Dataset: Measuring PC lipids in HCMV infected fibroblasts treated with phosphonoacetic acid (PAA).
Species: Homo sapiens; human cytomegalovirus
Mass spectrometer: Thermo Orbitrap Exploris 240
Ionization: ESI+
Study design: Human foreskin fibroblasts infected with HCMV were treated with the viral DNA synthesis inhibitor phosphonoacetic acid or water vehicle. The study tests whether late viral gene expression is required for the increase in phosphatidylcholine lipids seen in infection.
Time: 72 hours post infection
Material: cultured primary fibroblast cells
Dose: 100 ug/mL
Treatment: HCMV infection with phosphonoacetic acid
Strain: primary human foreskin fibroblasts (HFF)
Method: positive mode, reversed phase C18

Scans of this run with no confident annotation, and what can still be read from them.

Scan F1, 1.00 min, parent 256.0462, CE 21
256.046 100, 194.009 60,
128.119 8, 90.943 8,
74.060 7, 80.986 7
Ranked ion formulas (unconfirmed): C11H14NO2S2+ (score 0.22, explains 56%). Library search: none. The spectrum may be mixed.

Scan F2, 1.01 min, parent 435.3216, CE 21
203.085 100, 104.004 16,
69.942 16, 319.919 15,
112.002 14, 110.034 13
Ranked ion formulas (unconfirmed): C25H43N2O4+ (score 0.29, explains 34%). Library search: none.

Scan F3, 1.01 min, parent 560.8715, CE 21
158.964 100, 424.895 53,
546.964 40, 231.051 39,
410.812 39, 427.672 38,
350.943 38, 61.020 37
Likely inorganic or metal-containing ion.

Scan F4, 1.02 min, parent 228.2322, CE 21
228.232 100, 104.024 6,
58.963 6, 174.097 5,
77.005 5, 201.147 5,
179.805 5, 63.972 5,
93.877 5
Ion formula probably C14H30NO+. This scan alone may not settle the call.

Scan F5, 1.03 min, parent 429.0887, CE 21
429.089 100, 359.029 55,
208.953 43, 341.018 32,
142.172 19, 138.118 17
Likely siloxane background ion. This scan alone may not settle the call. The spectrum may be mixed.

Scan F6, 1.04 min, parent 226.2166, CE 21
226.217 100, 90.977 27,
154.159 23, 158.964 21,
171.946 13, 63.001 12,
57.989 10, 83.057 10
Ion formula probably C14H28NO+. This scan alone may not settle the call. The spectrum may be mixed.

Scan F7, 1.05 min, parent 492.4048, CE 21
102.128 100 C6H16N+, 158.964 20,
90.014 7, 132.173 7
[M+H]+ of C30H53NO4; a weak lead is CCCCCCNC(=O)CCC(C)C1CCC2C3C(O)CC4CC(O)CCC4(C)C3CC(O)C12C or something close to it. This scan alone may not settle the call.
Candidates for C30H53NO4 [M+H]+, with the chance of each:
CCCCCCNC(=O)CCC(C)C1CCC2C3C(O)CC4CC(O)CCC4(C)C3CC(O)C12C 0.36
CCCCCCNC(=O)CCC(C)C1CCC2C3C(O)C(O)C4CC(O)CCC4(C)C3CCC12C (in silico) 0.05
none of these 0.59

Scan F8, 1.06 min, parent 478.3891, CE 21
88.112 100 C5H14N+, 229.064 23,
324.868 22, 349.313 22,
140.152 19
Ion formula probably C29H52NO4+.

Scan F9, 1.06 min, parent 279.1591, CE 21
149.023 100 C8H5O3+, 167.034 42 C8H7O4+,
279.159 20 C16H23O4+ precursor, 57.070 16 C4H9+,
80.948 12, 67.096 12,
113.944 10, 132.988 10
Tentatively MEHP, CCCCC(CC)COC(=O)c1ccccc1C(=O)O (C16H22O4, [M+H]+). Class: Benzene and substituted derivatives.
Candidates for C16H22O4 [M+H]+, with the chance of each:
MEHP, CCCCC(CC)COC(=O)c1ccccc1C(=O)O 0.65
Octyl hydrogen phthalate, CCCCCCCCOC(=O)c1ccccc1C(=O)O 0.04
none of these 0.31

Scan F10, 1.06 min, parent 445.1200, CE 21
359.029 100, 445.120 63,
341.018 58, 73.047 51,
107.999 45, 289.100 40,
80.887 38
Likely siloxane background ion. This scan alone may not settle the call.

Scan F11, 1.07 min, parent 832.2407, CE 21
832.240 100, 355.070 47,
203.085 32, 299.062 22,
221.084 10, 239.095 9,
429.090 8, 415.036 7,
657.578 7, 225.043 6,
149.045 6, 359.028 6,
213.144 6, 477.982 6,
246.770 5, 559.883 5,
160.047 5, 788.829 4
Likely siloxane background ion.

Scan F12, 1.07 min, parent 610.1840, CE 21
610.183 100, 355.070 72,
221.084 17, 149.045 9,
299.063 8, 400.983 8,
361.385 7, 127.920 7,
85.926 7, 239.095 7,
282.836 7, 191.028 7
Likely siloxane background ion. This scan alone may not settle the call.

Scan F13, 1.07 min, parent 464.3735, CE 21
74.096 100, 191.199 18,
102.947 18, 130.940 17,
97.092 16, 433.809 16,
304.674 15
Ion formula probably C28H50NO4+. Much of the strong signal is not assigned to this ion.

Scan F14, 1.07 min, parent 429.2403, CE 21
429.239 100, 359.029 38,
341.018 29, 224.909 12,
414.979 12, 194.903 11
Likely siloxane background ion. This scan alone may not settle the call.

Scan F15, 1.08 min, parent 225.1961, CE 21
225.196 100 C13H25N2O+ precursor, 100.112 8 C6H14N+,
102.128 5 C6H16N+
Likely formula C13H24N2O ([M+H]+, ion C13H25N2O+).

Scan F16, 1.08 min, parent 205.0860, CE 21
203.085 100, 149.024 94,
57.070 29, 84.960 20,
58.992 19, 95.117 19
Ion formula probably C12H13O3+.

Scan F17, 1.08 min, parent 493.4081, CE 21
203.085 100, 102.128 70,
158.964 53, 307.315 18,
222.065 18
Ion formula probably C30H54NO4+. What was isolated is the M+1 isotope of that ion.

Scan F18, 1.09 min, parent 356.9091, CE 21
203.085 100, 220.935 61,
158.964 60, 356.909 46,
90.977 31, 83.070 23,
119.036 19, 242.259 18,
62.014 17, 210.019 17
Likely inorganic or metal-containing ion.

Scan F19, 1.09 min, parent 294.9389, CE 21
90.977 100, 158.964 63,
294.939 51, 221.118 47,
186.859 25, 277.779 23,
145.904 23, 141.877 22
Reads as salt cluster ion (C4O4F6Na3+).

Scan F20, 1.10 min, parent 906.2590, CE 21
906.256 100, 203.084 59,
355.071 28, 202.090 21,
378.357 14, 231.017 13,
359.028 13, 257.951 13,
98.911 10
Likely siloxane background ion. This scan alone may not settle the call.

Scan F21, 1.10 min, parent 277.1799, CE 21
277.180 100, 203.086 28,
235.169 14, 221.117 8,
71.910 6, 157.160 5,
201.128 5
Ion formula probably C17H25O3+.

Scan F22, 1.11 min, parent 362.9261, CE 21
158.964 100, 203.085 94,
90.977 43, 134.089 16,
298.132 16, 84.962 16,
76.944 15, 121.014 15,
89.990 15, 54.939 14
Reads as salt cluster ion (C5H5O10Na6+).
